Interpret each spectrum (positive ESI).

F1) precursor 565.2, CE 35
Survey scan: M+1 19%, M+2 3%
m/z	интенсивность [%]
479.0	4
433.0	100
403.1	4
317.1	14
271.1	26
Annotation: The ion is C26H29O14+. A better scan would help confirm this. RT = 45.6 min

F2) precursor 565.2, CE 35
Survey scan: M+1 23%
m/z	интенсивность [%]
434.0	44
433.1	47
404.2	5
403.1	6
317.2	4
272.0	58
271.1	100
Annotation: Best ion formula, uncertain: C26H29O14+. A better scan would help confirm this. RT = 45.7 min

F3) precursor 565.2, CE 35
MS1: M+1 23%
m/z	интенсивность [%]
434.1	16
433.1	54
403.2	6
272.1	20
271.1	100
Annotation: Best ion formula, uncertain: C26H29O14+. A better scan would help confirm this. (p = 0.88). RT = 45.8 min.
Candidates, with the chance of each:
  Apiin, O=c1cc(-c2ccc(O)cc2)oc2cc(OC3OC(CO)C(O)C(O)C3OC3OCC(O)(CO)C3O)cc(O)c12 as [M+H]+ (0.21)
  Pelargonidin 3-lathyroside, OCC1OC(Oc2cc3c(O)cc(O)cc3[o+]c2-c2ccc(O)cc2)C(OC2OCC(O)C(O)C2O)C(O)C1O as [M]+ (0.03)
  other (0.76)

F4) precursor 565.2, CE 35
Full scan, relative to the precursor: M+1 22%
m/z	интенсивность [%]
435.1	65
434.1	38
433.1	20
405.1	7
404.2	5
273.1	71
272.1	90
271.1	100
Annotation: Best ion formula, uncertain: C26H29O14+. A better scan would help confirm this. RT = 45.8 min

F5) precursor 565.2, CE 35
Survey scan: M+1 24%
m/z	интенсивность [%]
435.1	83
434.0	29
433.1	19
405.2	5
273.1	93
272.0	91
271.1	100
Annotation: Best ion formula, uncertain: C26H29O14+. A better scan would help confirm this. RT = 45.8 min

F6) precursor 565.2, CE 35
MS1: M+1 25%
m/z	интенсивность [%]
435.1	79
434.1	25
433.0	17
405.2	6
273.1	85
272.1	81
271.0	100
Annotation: Best ion formula, uncertain: C26H29O14+. A better scan would help confirm this. RT = 45.9 min

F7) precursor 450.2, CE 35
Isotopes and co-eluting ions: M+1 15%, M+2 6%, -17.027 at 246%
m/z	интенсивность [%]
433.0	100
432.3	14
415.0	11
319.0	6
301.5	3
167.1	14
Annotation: Best ion formula, uncertain: C19H32NO11+. The call may need more than this one scan. RT = 46.0 min

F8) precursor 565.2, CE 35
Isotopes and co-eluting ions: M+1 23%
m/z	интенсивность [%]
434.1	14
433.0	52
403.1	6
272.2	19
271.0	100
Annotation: Best ion formula, uncertain: C26H29O14+. A better scan would help confirm this. RT = 46.3 min

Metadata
Listed for the study as a whole: Petroselinum crispum, blank sample
Acquired on: LTQ-FT (Thermo Fisher Scientific)
Sample: cultivar: Paramount; tissue: shoot; organism: Petroselinum crispum
Project: LC-MS analysis of parsley
